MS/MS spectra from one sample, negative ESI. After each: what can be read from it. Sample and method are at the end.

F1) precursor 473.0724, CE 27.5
(59.0138 : 26) [C2H3O2-];(61.9883 : 4);(71.0138 : 8) [C3H3O2-];(73.0294 : 3);(85.0296 : 5) [C4H5O2-];(87.0088 : 23) [C3H3O3-];(89.0245 : 5) [C3H5O3-];(93.0347 : 5) [C6H5O-];(101.0245 : 5) [C4H5O3-];(113.0247 : 4);(119.0502 : 15) [C8H7O-];(124.0406 : 4);(129.0347 : 14) [C9H5O-];(130.0422 : 3);(135.0452 : 4);(145.0297 : 6) [C9H5O2-];(146.0370 : 4);(147.0452 : 100) [C9H7O2-];(148.0493 : 4);(149.0607 : 24) [C9H9O2-];(173.0458 : 7) [C7H9O5-];(191.0351 : 37) [C10H7O4-];(191.0554 : 6);(193.0503 : 11) [C10H9O4-];(237.0398 : 16);(309.0762 : 5)
Call: Ion formula probably C22H17O12-.

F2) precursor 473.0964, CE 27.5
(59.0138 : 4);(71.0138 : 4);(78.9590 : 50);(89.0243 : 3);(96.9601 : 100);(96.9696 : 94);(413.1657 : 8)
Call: Likely inorganic or metal-containing ion.

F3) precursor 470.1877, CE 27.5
(59.0138 : 8) [C2H3O2-];(71.0138 : 13) [C3H3O2-];(73.0294 : 9) [C3H5O2-];(83.0138 : 3);(85.0295 : 7) [C4H5O2-];(101.0244 : 18) [C4H5O3-];(113.0244 : 6) [C5H5O3-];(144.0666 : 81) [C6H10NO3-];(161.0457 : 6) [C6H9O5-];(193.0716 : 45) [C7H13O6-];(325.1137 : 100) [C12H21O10-];(326.1153 : 5)
Call: Ion formula probably C18H32NO13-.

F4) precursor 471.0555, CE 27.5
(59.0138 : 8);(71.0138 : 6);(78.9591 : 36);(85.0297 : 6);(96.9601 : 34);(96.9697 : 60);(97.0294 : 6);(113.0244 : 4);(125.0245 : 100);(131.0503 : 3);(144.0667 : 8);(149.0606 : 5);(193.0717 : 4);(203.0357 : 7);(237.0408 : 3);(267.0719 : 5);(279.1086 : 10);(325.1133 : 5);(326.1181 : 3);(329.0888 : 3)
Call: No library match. Candidate ion formulas, none certain: C20H21Cl2N2O5S- (97% of fragment height). Small ions: 144.0667 C6H10NO3-, 125.0245 C6H5O3-, 97.0294 C5H5O2-, 85.0297 C4H5O2-, 71.0138 C3H3O2-, 59.0138 C2H3O2-.

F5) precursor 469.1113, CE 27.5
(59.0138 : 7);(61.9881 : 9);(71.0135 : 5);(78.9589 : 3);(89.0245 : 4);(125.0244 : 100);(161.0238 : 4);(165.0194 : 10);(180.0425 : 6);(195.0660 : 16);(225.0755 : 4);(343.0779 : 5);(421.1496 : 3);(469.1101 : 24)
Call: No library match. Candidate ion formulas, none certain: C20H25N2O7S2- (89% of fragment height). The first would be C20H26N2O7S2 as [M-H]-. Under C20H25N2O7S2-: main product ions: 195.0660 C10H11O4-, 165.0194 C8H5O4-, 125.0244 C6H5O3-, 71.0135 C3H3O2-, 59.0138 C2H3O2-.

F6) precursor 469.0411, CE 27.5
(59.0139 : 5) [C2H3O2-];(61.9883 : 18);(85.0294 : 4);(89.0398 : 7) [C7H5-];(145.0298 : 7) [C9H5O2-];(160.0166 : 5);(161.0244 : 100) [C9H5O3-];(165.0189 : 4);(173.0451 : 4);(189.0193 : 66);(195.0659 : 6);(219.0816 : 4);(221.0979 : 5);(233.0092 : 28);(237.0912 : 4);(247.0761 : 6);(249.0919 : 11);(263.0713 : 4);(265.0867 : 6);(275.0712 : 8) [C18H11O3-];(291.0662 : 7) [C18H11O4-];(293.0814 : 10);(319.0603 : 7);(337.0710 : 18);(363.0502 : 12);(381.0608 : 10) [C20H13O8- (C2O4 lost)];(407.0405 : 25) [C21H11O9- (CH2O3 lost)];(425.0519 : 9) [C21H13O10- (CO2 lost)]
Call: Ion formula probably C22H13O12-.

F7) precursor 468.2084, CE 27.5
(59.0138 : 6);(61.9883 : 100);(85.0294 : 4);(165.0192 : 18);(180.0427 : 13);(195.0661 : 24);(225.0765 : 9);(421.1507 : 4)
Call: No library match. Candidate ion formulas, none certain: C19H34NO12- (83% of fragment height). Under C19H34NO12-: assigned ions: 225.0765 C11H13O5-, 195.0661 C10H11O4-, 165.0192 C8H5O4-, 85.0294 C4H5O2-, 59.0138 C2H3O2-.

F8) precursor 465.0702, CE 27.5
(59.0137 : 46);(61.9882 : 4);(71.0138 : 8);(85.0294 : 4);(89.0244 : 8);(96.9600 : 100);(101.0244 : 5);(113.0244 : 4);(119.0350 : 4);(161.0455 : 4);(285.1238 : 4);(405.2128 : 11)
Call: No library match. Candidate ion formulas, none certain: C17H21O13S- (77% of fragment height). Small ions: 101.0244 C4H5O3-, 89.0244 C3H5O3-, 71.0138 C3H3O2-, 59.0137 C2H3O2-.

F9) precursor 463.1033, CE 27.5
(87.0088 : 4);(146.0371 : 6);(190.9984 : 18);(253.0503 : 4) [C15H9O4-];(254.0589 : 7);(269.0454 : 4);(281.0452 : 4);(283.0241 : 9);(297.0401 : 33) [C16H9O6-];(298.0479 : 86) [C16H10O6-•];(299.0509 : 7);(404.0899 : 20) [C23H16O7-•];(419.1134 : 100) [C24H19O7- (CO2 lost)];(420.1167 : 9)
Call: Ion formula probably C25H19O9-.

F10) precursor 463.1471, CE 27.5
(58.0059 : 6);(59.0138 : 15) [C2H3O2-];(61.9884 : 4);(71.0136 : 4) [C3H3O2-];(75.0087 : 8) [C2H3O3-];(146.0608 : 6) [C9H8NO-];(198.0673 : 9) [C11H8N3O-];(204.0660 : 5);(241.0730 : 64);(242.0792 : 16);(243.0882 : 8) [C11H15O6-];(257.1048 : 3);(271.1453 : 6) [C16H19N2O2-];(285.0990 : 10);(300.0264 : 4);(329.1505 : 9) [C18H21N2O4-];(343.1293 : 4);(373.1403 : 40) [C19H21N2O6- (CH2N2O3 lost)];(374.1450 : 3);(376.1396 : 3);(377.1466 : 6) [C17H21N4O6- (C3H2O3 lost)];(385.1411 : 3);(401.1454 : 5);(403.1495 : 4);(403.1974 : 7);(419.1570 : 100) [C19H23N4O7- (CO2 lost)];(420.1602 : 8)
Call: Ion C20H23N4O9-, likely [M-H]- of C20H24N4O9; structure open.

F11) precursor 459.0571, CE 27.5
(59.0138 : 100) [C2H3O2-];(73.0294 : 13) [C3H5O2-];(87.0451 : 17);(89.0608 : 33);(93.0345 : 14) [C6H5O-];(121.0295 : 35) [C7H5O2-];(147.0451 : 40) [C9H7O2-];(149.0607 : 12) [C9H9O2-];(161.0241 : 14) [C9H5O3-];(164.0478 : 14) [C9H8O3-•];(173.0454 : 24);(179.0711 : 12);(191.0350 : 11) [C10H7O4-];(191.0561 : 12);(214.0632 : 11) [C13H10O3-•];(237.0765 : 59);(237.0950 : 15);(255.1024 : 19);(263.0708 : 11);(265.0865 : 48) [C17H13O3-];(283.0970 : 14);(285.1342 : 14);(291.0654 : 10);(309.0769 : 34) [C18H13O5-];(327.0871 : 65) [C18H15O6-];(353.0657 : 23);(371.0762 : 12);(397.0556 : 10)
Call: Ion formula probably C21H15O12-.
Ranked candidates for C21H16O12 [M-H]-: O=C(O)c1cc(O)c2c(c1)C(=O)c1cccc(OC3OC(C(=O)O)C(O)C(O)C3O)c1C2=O (0.15); something else (0.85)

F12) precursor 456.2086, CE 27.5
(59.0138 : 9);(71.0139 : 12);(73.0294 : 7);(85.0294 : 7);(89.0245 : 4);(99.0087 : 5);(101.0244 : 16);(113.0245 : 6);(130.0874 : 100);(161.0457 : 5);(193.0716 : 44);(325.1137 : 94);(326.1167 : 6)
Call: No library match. Formula: undetermined. Small ions: 130.0874 C6H12NO2-, 113.0245 C5H5O3-, 101.0244 C4H5O3-, 85.0294 C4H5O2-, 73.0294 C3H5O2-, 71.0139 C3H3O2-, 59.0138 C2H3O2-.

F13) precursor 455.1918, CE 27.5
(59.0139 : 3);(67.0189 : 4);(71.0138 : 4);(75.0087 : 3);(93.0346 : 22) [C6H5O-];(111.0453 : 4) [C6H7O2-];(133.0295 : 5) [C8H5O2-];(137.0245 : 3);(155.0348 : 3);(161.0244 : 100) [C9H5O3-];(162.0278 : 4);(171.1178 : 4);(173.0454 : 94) [C7H9O5-];(174.0490 : 3);(237.1493 : 4);(281.1392 : 18) [C15H21O5-];(455.1919 : 18) [C22H31O10- precursor]
Call: Ion formula probably C22H31O10-.

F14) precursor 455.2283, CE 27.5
(59.0138 : 100) [C2H3O2-];(87.0086 : 3)
Call: Ion formula probably C23H35O9-.

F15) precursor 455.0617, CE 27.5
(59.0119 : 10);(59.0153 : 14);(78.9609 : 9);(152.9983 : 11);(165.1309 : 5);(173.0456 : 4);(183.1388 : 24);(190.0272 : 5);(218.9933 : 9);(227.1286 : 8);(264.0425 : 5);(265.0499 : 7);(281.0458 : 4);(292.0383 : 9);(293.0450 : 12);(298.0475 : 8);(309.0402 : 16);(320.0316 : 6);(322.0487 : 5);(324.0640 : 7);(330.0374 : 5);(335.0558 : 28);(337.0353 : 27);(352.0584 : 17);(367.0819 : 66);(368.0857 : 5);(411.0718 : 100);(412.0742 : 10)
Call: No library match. Candidate ion formulas, none certain: C14H19N2O13S- (84% of fragment height). Losses from the precursor: CO2 to 411.0718.

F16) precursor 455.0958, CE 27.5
(59.0136 : 6) [C2H3O2-];(71.0137 : 7) [C3H3O2-];(89.0244 : 10) [C3H5O3-];(101.0245 : 4) [C4H5O3-];(125.0244 : 100) [C6H5O3-];(149.0452 : 3);(233.0667 : 4);(293.0874 : 34) [C11H17O9-];(329.0642 : 8) [C11H18ClO9-];(395.1544 : 8);(455.0961 : 16) [C17H24ClO12- precursor]
Call: Ion formula probably C17H24ClO12-.
Ranked candidates for C17H24O12 [M+Cl]-: Cc1occc(=O)c1OC1OC(COC2OCC(O)(CO)C2O)C(O)C(O)C1O (0.12); Cc1occc(=O)c1OC1OC(COC2OCC(O)C(O)C2O)C(O)C(O)C1O (0.03); something else (0.85)

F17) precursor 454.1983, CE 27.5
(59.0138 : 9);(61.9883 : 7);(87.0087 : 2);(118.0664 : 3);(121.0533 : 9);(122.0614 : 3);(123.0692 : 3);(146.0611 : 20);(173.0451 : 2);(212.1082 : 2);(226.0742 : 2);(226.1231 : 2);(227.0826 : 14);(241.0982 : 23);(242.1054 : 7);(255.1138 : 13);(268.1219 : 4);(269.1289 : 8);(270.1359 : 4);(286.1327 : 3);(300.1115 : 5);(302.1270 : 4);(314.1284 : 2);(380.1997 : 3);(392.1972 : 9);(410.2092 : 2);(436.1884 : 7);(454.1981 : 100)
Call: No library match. Formula: undetermined. Losses from the precursor: H2O to 436.1884, CO2 to 410.2092. Small ions: 122.0614 C7H8NO-, 118.0664 C8H8N-, 87.0087 C3H3O3-, 59.0138 C2H3O2-.

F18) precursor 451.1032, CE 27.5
(65.0033 : 2);(136.9880 : 3);(139.0038 : 4);(255.0303 : 3);(283.0244 : 3);(284.0320 : 2);(293.0449 : 2);(306.0526 : 2);(334.0471 : 5);(336.0277 : 4);(350.0428 : 3);(378.0372 : 14);(393.0614 : 11) [C21H13O8- (C3H6O lost)];(406.0327 : 4);(421.0562 : 38) [C22H13O9- (C2H6 lost)];(422.0574 : 3);(436.0793 : 69) [C23H16O9-•];(437.0828 : 8);(451.1030 : 100) [C24H19O9- precursor]
Call: Ion C24H19O9-, likely [M-H]- of C24H20O9; structure open.
Ranked candidates for C24H20O9 [M-H]-: COc1ccc(-c2oc3cc(O)cc(O)c3c(=O)c2-c2cc(OC)c(O)c(OC)c2)cc1O (0.19); COc1c(C(=O)C=Cc2c(O)cc3oc(C)cc(=O)c3c2OC)c(O)c(OC)c2occc12 (0.04); something else (0.77)

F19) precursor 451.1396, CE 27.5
(65.0032 : 4) [C4HO-];(110.0011 : 4);(136.9879 : 4);(139.0037 : 3);(146.0374 : 5);(155.0348 : 4) [C7H7O4-];(164.9827 : 16);(165.9907 : 16);(166.9985 : 4);(172.0529 : 9);(173.0602 : 5) [C11H9O2-];(181.0141 : 12) [C8H5O5-];(199.0397 : 10) [C12H7O3-];(200.0478 : 100) [C12H8O3-•];(201.0553 : 23) [C12H9O3-];(269.1177 : 6);(324.0272 : 13);(339.0502 : 15);(367.0450 : 7);(382.0690 : 64) [C20H14O8-•];(383.0727 : 6);(451.1415 : 20) [C25H23O8- precursor]
Call: Ion formula probably C25H23O8-.
Ranked candidates for C25H24O8 [M-H]-: C=C(COC(C)=O)C1Cc2c(ccc3c2OC2COc4cc(OC)c(OC)cc4C2C3=O)O1 (0.18); something else (0.82)
